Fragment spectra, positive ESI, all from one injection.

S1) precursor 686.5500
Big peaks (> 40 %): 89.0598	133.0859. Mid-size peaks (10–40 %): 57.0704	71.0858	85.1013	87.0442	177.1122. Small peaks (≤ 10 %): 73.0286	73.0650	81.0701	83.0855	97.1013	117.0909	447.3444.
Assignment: Fragments with one fitting formula: 97.1013 C7H13+, 89.0598 C4H9O2+, 87.0442 C4H7O2+, 85.1013 C6H13+, 83.0855 C6H11+, 71.0858 C5H11+, 57.0704 C4H9+. tR 316 s.

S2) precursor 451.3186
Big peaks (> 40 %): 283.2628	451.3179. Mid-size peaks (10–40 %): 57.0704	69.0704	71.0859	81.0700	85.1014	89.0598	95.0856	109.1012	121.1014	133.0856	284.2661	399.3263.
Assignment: Formula candidates: C25H43N2O5+ (85% of fragment height). Fragments with one fitting formula: 109.1012 C8H13+, 95.0856 C7H11+, 89.0598 C4H9O2+, 85.1014 C6H13+, 81.0700 C6H9+, 71.0859 C5H11+, 69.0704 C5H9+, 57.0704 C4H9+. tR 319 s.

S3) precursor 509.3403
Big peaks (> 40 %): 89.0598	133.0860	509.3435 [C27H50NaO7+ precursor]. Mid-size peaks (10–40 %): 57.0704 [C4H9+]	71.0859 [C5H11+]	81.0701 [C6H9+]	85.1014 [C6H13+]	95.0854 [C7H11+]	109.1013 [C8H13+]	177.1124	283.1747 [C12H27O7+]. Small peaks (≤ 10 %): 73.0289 [C3H5O2+]	107.0856 [C8H11+]	127.1116 [C8H15O+].
Assignment: Tentative composition C27H50NaO7+. tR 317 s.

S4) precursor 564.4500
Big peaks (> 40 %): 309.2781 [C20H37O2+]. Mid-size peaks (10–40 %): 89.0597	310.2811. Small peaks (≤ 10 %): 57.0704 [C4H9+]	69.0702 [C5H9+]	71.0859 [C5H11+]	83.0857 [C6H11+]	95.0854 [C7H11+]	109.1012 [C8H13+]	133.0859	207.1352	282.2779 [C18H36NO+]	310.3112 [C20H40NO+]	467.3743 [C28H51O5+ loss of C2H11NO3].
Assignment: [M+NH4]+ of C30H58O8; a weak lead is CCCCCCCCC=CCCCCCCCC(=O)OCCOCCOCCOCCOCCOCCO or something close to it. tR 321 s.
Ranked candidates for C30H58O8 [M+NH4]+: 0.68 CCCCCCCCC=CCCCCCCCC(=O)OCCOCCOCCOCCOCCOCCO | 0.32 something else

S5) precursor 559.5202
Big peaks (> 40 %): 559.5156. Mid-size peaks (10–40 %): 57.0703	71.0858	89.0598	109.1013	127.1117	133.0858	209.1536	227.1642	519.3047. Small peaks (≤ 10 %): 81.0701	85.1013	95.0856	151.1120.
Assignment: Fragments with one fitting formula: 109.1013 C8H13+, 95.0856 C7H11+, 89.0598 C4H9O2+, 85.1013 C6H13+, 81.0701 C6H9+, 71.0858 C5H11+, 57.0703 C4H9+. tR 318 s.

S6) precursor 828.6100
Big peaks (> 40 %): 309.2783 [C20H37O2+]. Mid-size peaks (10–40 %): 89.0598 [C4H9O2+]	133.0860 [C6H13O3+]	310.2816. Small peaks (≤ 10 %): 69.0703 [C5H9+]	81.0701 [C6H9+]	87.0442 [C4H7O2+]	95.0856 [C7H11+]	177.1124 [C8H17O4+].
Assignment: [M+NH4]+ of C42H82O14; a weak lead is CCCCCCCCC=CCCCCCCCC(=O)OCCOCCOCCOCCOCCOCCOCCOCCOCCOCCOCCOCCO or something close to it. tR 314 s.
Ranked candidates for C42H82O14 [M+NH4]+: 0.69 CCCCCCCCC=CCCCCCCCC(=O)OCCOCCOCCOCCOCCOCCOCCOCCOCCOCCOCCOCCO | 0.31 something else

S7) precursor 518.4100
Big peaks (> 40 %): 125.0961 [C8H13O+]	189.1122 [C9H17O4+]	227.1280 [C12H19O4+]	245.1384 [C12H21O5+]	313.2731 [C19H37O3+]	483.3680 [C28H51O6+ loss of H2O + NH3]. Mid-size peaks (10–40 %): 57.0704 [C4H9+]	71.0859 [C5H11+]	83.0857 [C6H11+]	95.0856 [C7H11+]	97.1013 [C7H13+]	171.1016 [C9H15O3+]	314.2766	484.3712.
Assignment: Tentative composition C28H56NO7+. tR 320 s.

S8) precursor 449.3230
Big peaks (> 40 %): 449.3219 [C25H46NaO5+ precursor]. Mid-size peaks (10–40 %): 57.0704 [C4H9+]	71.0859 [C5H11+]	85.1013 [C6H13+]	87.0441 [C4H7O2+]	89.0600	109.1009 [C8H13+]	133.0858. Small peaks (≤ 10 %): 81.0702 [C6H9+]	95.0858 [C7H11+]	101.0597 [C5H9O2+]	195.1230 [C8H19O5+]	283.2622 [C18H35O2+]	447.3481.
Assignment: Tentative composition C25H46NaO5+. tR 321 s.

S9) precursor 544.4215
Big peaks (> 40 %): 125.0962 [C8H13O+]	189.1121 [C9H17O4+]	227.1278 [C12H19O4+]	245.1383 [C12H21O5+]	339.2895 [C21H39O3+]	509.3841 [C30H53O6+ loss of H2O + NH3]. Mid-size peaks (10–40 %): 67.0546 [C5H7+]	69.0702 [C5H9+]	81.0700 [C6H9+]	83.0857 [C6H11+]	95.0856 [C7H11+]	97.1012 [C7H13+]	107.0853 [C8H11+]	510.3877.
Assignment: Tentative composition C30H58NO7+. tR 323 s.

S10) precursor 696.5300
Big peaks (> 40 %): 309.2783 [C20H37O2+]. Mid-size peaks (10–40 %): 89.0598 [C4H9O2+]	133.0859 [C6H13O3+]	310.2816.
Assignment: [M+NH4]+ of C36H70O11; a weak lead is CCCCCCCCC=CCCCCCCCC(=O)OCCOCCOCCOCCOCCOCCOCCOCCOCCO or something close to it. tR 317 s.
Ranked candidates for C36H70O11 [M+NH4]+: 0.65 CCCCCCCCC=CCCCCCCCC(=O)OCCOCCOCCOCCOCCOCCOCCOCCOCCO | 0.35 something else

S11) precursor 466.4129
Big peaks (> 40 %): 89.0598	133.0859. Mid-size peaks (10–40 %): 57.0704 [C4H9+]	71.0858 [C5H11+]	85.1013 [C6H13+]	177.1121	239.1489 [C10H23O6+]	449.3848 [C25H53O6+ loss of NH3]. Small peaks (≤ 10 %): 73.0289 [C3H5O2+]	73.0651 [C4H9O+]	81.0701 [C6H9+]	83.0856 [C6H11+]	109.1012 [C8H13+]	117.0910 [C6H13O2+].
Assignment: [M+NH4]+ of C25H52O6; a weak lead is CCCCCCCCCCCCCCCOCCOCCOCCOCCOCCO or something close to it. Class: Organooxygen compounds. tR 321 s.
Ranked candidates for C25H52O6 [M+NH4]+: 0.55 CCCCCCCCCCCCCCCOCCOCCOCCOCCOCCO | 0.45 something else

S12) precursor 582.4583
Big peaks (> 40 %): 283.2627 [C18H35O2+]. Mid-size peaks (10–40 %): 89.0598 [C4H9O2+]	284.2661. Small peaks (≤ 10 %): 57.0704 [C4H9+]	71.0858 [C5H11+]	133.0859 [C6H13O3+].
Assignment: [M+NH4]+ of C30H60O9; probably CCCCCCCCCCCCCCCC(=O)OCCOCCOCCOCCOCCOCCOCCO or a near isomer. tR 315 s.
Ranked candidates for C30H60O9 [M+NH4]+: 0.71 CCCCCCCCCCCCCCCC(=O)OCCOCCOCCOCCOCCOCCOCCO | 0.29 something else

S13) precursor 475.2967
Big peaks (> 40 %): 251.0467 [C12H12O4P+]	307.1088 [C16H20O4P+]	363.1722 [C20H28O4P+]. Mid-size peaks (10–40 %): 57.0704 [C4H9+]	308.1120	364.1755	419.2347 [C24H36O4P+ loss of C4H8]. Small peaks (≤ 10 %): 252.0501	420.2379.
Assignment: Ion C28H44O4P+, likely [M+H]+ of C28H43O4P; structure open. tR 323 s.
Ranked candidates for C28H43O4P [M+H]+: 0.30 bis(2,4-ditert-butylphenyl) hydrogen phosphate, CC(C)(C)c1ccc(OP(=O)(O)Oc2ccc(C(C)(C)C)cc2C(C)(C)C)c(C(C)(C)C)c1 | 0.07 bis(2,6-ditert-butylphenyl) hydrogen phosphate, CC(C)(C)c1cccc(C(C)(C)C)c1OP(=O)(O)Oc1c(C(C)(C)C)cccc1C(C)(C)C | 0.04 CC(C)(C)CC(C)(C)c1ccc(OP(=O)(O)Oc2ccc(C(C)(C)CC(C)(C)C)cc2)cc1 | 0.03 bis(3,5-ditert-butylphenyl) hydrogen phosphate, CC(C)(C)c1cc(OP(=O)(O)Oc2cc(C(C)(C)C)cc(C(C)(C)C)c2)cc(C(C)(C)C)c1 | 0.56 something else

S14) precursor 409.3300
Big peaks (> 40 %): 57.0704 [C4H9+]	71.0858 [C5H11+]	95.0492 [C6H7O+]	111.0805 [C7H11O+]	135.0804 [C9H11O+]	153.0909 [C9H13O2+]	257.0440. Mid-size peaks (10–40 %): 81.0702 [C6H9+]	83.0858 [C6H11+]	85.1013 [C6H13+]	89.0597	93.0700 [C7H9+]	107.0856 [C8H11+]	165.0910 [C10H13O2+].
Assignment: Ion C25H45O4+, likely [M+H]+ of C25H44O4; structure open. tR 325 s.

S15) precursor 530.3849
Big peaks (> 40 %): 95.0855 [C7H11+]	109.1013 [C8H13+]	191.1794 [C14H23+]	203.1434 [C14H19O+]	453.3369 [C30H45O3+ loss of C2H7NO2]. Mid-size peaks (10–40 %): 81.0701 [C6H9+]	83.0857 [C6H11+]	121.1011	135.1168 [C10H15+]	185.1325 [C14H17+]	203.1795 [C15H23+]	227.1275 [C12H19O4+]	251.0548	325.2730 [C20H37O3+].
Assignment: Ion C32H52NO5+, likely [M+NH4]+ of C32H48O5; structure open. This scan alone may not settle the call. tR 317 s.

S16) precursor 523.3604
Big peaks (> 40 %): 523.3601 [C28H52NaO7+ precursor]. Mid-size peaks (10–40 %): 211.0943 [C9H16NaO4+]. Small peaks (≤ 10 %): 57.0704 [C4H9+]	71.0859 [C5H11+]	81.0701 [C6H9+]	85.1013 [C6H13+]	89.0598	95.0856 [C7H11+]	133.0856	209.0786 [C9H14NaO4+]	212.0980	267.1206 [C12H20NaO5+]	313.2730 [C19H37O3+]	314.2776.
Assignment: Tentative composition C28H52NaO7+. tR 319 s.

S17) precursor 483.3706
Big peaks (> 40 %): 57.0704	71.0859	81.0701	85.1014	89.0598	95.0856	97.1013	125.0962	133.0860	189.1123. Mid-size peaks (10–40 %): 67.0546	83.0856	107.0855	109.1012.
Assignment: Formula candidates: C28H51O6+ (96% of fragment height). Fragments with one fitting formula: 109.1012 C8H13+, 107.0855 C8H11+, 97.1013 C7H13+, 95.0856 C7H11+, 89.0598 C4H9O2+, 85.1014 C6H13+, 83.0856 C6H11+, 81.0701 C6H9+, 71.0859 C5H11+, 67.0546 C5H7+, 57.0704 C4H9+. tR 322 s.

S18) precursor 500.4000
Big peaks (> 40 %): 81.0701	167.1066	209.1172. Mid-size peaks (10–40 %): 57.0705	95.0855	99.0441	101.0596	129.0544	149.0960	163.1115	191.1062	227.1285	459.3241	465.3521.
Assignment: Fragments with one fitting formula: 95.0855 C7H11+, 81.0701 C6H9+, 57.0705 C4H9+. tR 328 s.

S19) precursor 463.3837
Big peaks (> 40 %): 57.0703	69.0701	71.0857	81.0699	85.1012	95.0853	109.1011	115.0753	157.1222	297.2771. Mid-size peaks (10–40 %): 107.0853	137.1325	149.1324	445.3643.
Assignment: Fragments with one fitting formula: 149.1324 C11H17+, 137.1325 C10H17+, 109.1011 C8H13+, 107.0853 C8H11+, 95.0853 C7H11+, 85.1012 C6H13+, 81.0699 C6H9+, 71.0857 C5H11+, 69.0701 C5H9+, 57.0703 C4H9+. tR 328 s.

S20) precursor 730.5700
Big peaks (> 40 %): 89.0599 [C4H9O2+]	133.0860 [C6H13O3+]. Mid-size peaks (10–40 %): 57.0704 [C4H9+]	59.0497 [C3H7O+]	71.0859 [C5H11+]	73.0287 [C3H5O2+]	81.0699 [C6H9+]	85.1013 [C6H13+]	87.0441 [C4H7O2+]	95.0855 [C7H11+]	97.1013 [C7H13+]	117.0911 [C6H13O2+]	177.1125 [C8H17O4+]. Small peaks (≤ 10 %): 83.0856 [C6H11+].
Assignment: Tentative composition C37H80NO12+. tR 315 s.
Ranked candidates for C37H76O12 [M+NH4]+: 0.50 CCCCCCCCCCCCCCCOCCOCCOCCOCCOCCOCCOCCOCCOCCOCCOCCO | 0.50 something else

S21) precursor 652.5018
Big peaks (> 40 %): 309.2784 [C20H37O2+]. Mid-size peaks (10–40 %): 89.0598	310.2816. Small peaks (≤ 10 %): 59.0496 [C3H7O+]	133.0860.
Assignment: [M+NH4]+ of C34H66O10; a weak lead is CCCCCCCCC=CCCCCCCCC(=O)OCCOCCOCCOCCOCCOCCOCCOCCO or something close to it. tR 319 s.
Ranked candidates for C34H66O10 [M+NH4]+: 0.59 CCCCCCCCC=CCCCCCCCC(=O)OCCOCCOCCOCCOCCOCCOCCOCCO | 0.41 something else

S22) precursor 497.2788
Big peaks (> 40 %): 497.2797 [C28H43NaO4P+ precursor]. Mid-size peaks (10–40 %): 57.0339 [C3H5O+]	57.0703 [C4H9+]	59.0496 [C3H7O+]	71.0858 [C5H11+]	81.0701 [C6H9+]	87.0442	89.0597	95.0854 [C7H11+]	109.1010 [C8H13+]	143.1070	441.2164 [C24H35NaO4P+ loss of C4H8]. Small peaks (≤ 10 %): 69.0703 [C5H9+]	442.2205.
Assignment: Ion C28H43NaO4P+, likely [M+Na]+ of C28H43O4P; structure open. Another ion of the same compound would help confirm this. tR 324 s.

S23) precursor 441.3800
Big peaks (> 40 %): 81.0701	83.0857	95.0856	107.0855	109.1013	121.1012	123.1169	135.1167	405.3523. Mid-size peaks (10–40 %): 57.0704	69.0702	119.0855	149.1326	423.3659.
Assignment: Formula candidates: C24H49N4O3+ (90% of fragment height). Fragments with one fitting formula: 149.1326 C11H17+, 135.1167 C10H15+, 123.1169 C9H15+, 119.0855 C9H11+, 109.1013 C8H13+, 107.0855 C8H11+, 95.0856 C7H11+, 83.0857 C6H11+, 81.0701 C6H9+, 69.0702 C5H9+, 57.0704 C4H9+. tR 318 s.

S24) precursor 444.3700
Big peaks (> 40 %): 95.0492 [C6H7O+]	111.0805 [C7H11O+]	153.0911 [C9H13O2+]. Small peaks (≤ 10 %): 57.0704 [C4H9+]	69.0703 [C5H9+]	81.0701 [C6H9+]	93.0700 [C7H9+]	95.0856 [C7H11+]	96.0525	109.1013 [C8H13+]	113.0597 [C6H9O2+]	123.0804	135.0805 [C9H11O+]	427.3578.
Assignment: Tentative composition C25H50NO5+. tR 324 s.

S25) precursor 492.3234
Big peaks (> 40 %): 251.0466 [C12H12O4P+]	307.1087 [C16H20O4P+]	363.1722 [C20H28O4P+]	419.2346 [C24H36O4P+ loss of C4H11N]. Mid-size peaks (10–40 %): 57.0704 [C4H9+]	308.1122	364.1755	420.2382	475.2971 [C28H44O4P+ loss of NH3]. Small peaks (≤ 10 %): 252.0500	476.3011.
Assignment: Tentatively bis(2,4-ditert-butylphenyl) hydrogen phosphate, CC(C)(C)c1ccc(OP(=O)(O)Oc2ccc(C(C)(C)C)cc2C(C)(C)C)c(C(C)(C)C)c1 (C28H43O4P, [M+NH4]+). tR 323 s.
Ranked candidates for C28H43O4P [M+NH4]+: 0.64 bis(2,4-ditert-butylphenyl) hydrogen phosphate, CC(C)(C)c1ccc(OP(=O)(O)Oc2ccc(C(C)(C)C)cc2C(C)(C)C)c(C(C)(C)C)c1 | 0.04 bis(2,6-ditert-butylphenyl) hydrogen phosphate, CC(C)(C)c1cccc(C(C)(C)C)c1OP(=O)(O)Oc1c(C(C)(C)C)cccc1C(C)(C)C | 0.03 bis(3,5-ditert-butylphenyl) hydrogen phosphate, CC(C)(C)c1cc(OP(=O)(O)Oc2cc(C(C)(C)C)cc(C(C)(C)C)c2)cc(C(C)(C)C)c1 | 0.29 something else

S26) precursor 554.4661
Big peaks (> 40 %): 89.0598	133.0860. Mid-size peaks (10–40 %): 57.0704 [C4H9+]	71.0858 [C5H11+]	73.0287 [C3H5O2+]	81.0702 [C6H9+]	83.0857 [C6H11+]	85.1013 [C6H13+]	97.1011 [C7H13+]	177.1124. Small peaks (≤ 10 %): 59.0609	69.0703 [C5H9+]	109.1013 [C8H13+]	327.2001 [C14H31O8+].
Assignment: [M+NH4]+ of C29H60O8; a weak lead is CCCCCCCCCCCCCCCOCCOCCOCCOCCOCCOCCOCCO or something close to it. Class: Organooxygen compounds. tR 320 s.
Ranked candidates for C29H60O8 [M+NH4]+: 0.61 CCCCCCCCCCCCCCCOCCOCCOCCOCCOCCOCCOCCO | 0.39 something else

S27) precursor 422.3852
Big peaks (> 40 %): 89.0598. Mid-size peaks (10–40 %): 57.0704 [C4H9+]	71.0859 [C5H11+]	85.1013 [C6H13+]	133.0860	180.9896	195.1227 [C8H19O5+]	405.3567 [C23H49O5+ loss of NH3]. Small peaks (≤ 10 %): 73.0288 [C3H5O2+]	73.0650 [C4H9O+]	107.0704 [C4H11O3+]	151.0965 [C6H15O4+]	177.1122	406.3615.
Assignment: [M+NH4]+ of C23H48O5; a weak lead is 2-[2-[2-(2-pentadecoxyethoxy)ethoxy]ethoxy]ethanol, CCCCCCCCCCCCCCCOCCOCCOCCOCCO or something close to it. tR 321 s.
Ranked candidates for C23H48O5 [M+NH4]+: 0.69 2-[2-[2-(2-pentadecoxyethoxy)ethoxy]ethoxy]ethanol, CCCCCCCCCCCCCCCOCCOCCOCCOCCO | 0.31 something else

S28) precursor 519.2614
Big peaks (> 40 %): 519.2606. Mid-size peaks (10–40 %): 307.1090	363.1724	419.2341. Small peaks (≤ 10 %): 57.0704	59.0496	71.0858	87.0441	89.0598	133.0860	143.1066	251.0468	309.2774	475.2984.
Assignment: Fragments with one fitting formula: 89.0598 C4H9O2+, 87.0441 C4H7O2+, 71.0858 C5H11+, 59.0496 C3H7O+, 57.0704 C4H9+. tR 324 s.

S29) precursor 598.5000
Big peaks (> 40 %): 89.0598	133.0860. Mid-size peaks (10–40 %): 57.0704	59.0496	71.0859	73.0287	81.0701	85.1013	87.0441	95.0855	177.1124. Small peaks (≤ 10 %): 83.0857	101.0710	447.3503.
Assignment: Fragments with one fitting formula: 101.0710 C4H9N2O+, 95.0855 C7H11+, 89.0598 C4H9O2+, 87.0441 C4H7O2+, 85.1013 C6H13+, 83.0857 C6H11+, 81.0701 C6H9+, 73.0287 C3H5O2+, 71.0859 C5H11+, 59.0496 C3H7O+, 57.0704 C4H9+. tR 319 s.

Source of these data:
Sample origin: Homo sapiens
Instrument: Q Exactive
Study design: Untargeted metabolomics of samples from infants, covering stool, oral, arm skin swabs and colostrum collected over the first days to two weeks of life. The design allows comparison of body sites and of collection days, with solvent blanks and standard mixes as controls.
Sample metadata: time: day 5; material: arm skin swab; extract: ethanol-water (9:1); method: C18 reverse phase, positive ESI, Q Exactive
Keywords: SEED, untargeted metabolomics, fecal
